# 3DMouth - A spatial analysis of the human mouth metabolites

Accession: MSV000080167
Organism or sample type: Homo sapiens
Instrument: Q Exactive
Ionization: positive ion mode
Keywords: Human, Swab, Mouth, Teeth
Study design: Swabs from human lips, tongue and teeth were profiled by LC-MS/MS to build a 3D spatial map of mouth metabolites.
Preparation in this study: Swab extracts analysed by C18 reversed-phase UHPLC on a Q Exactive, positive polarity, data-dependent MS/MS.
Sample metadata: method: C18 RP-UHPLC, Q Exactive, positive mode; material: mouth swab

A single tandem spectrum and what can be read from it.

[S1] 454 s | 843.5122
[843.5129:100] = C42H76NaO15+ precursor
[744.4108:5]
[743.4069:11]
[726.3993:2]
[725.3995:3]
[701.4261:3]
[700.4210:20]
[699.4184:40]
[613.3066:2]
[552.3598:3]
[551.3547:8] = C29H52NaO8+
[533.3445:2] = C29H50NaO7+
[407.2329:2]
[363.1979:3]
[319.1723:3] = C13H28NaO7+
[299.0615:2] = C9H15O11+
[275.1457:3] = C11H24NaO6+
[173.0811:2] = C8H13O4+
[155.0722:4]
[147.1034:4]
[133.0862:2]
[111.0442:2] = C6H7O2+
[103.0757:19] = C5H11O2+
[89.0611:4]
Best ion formula, uncertain: C42H76NaO15+. Another ion of the same compound would help confirm this.
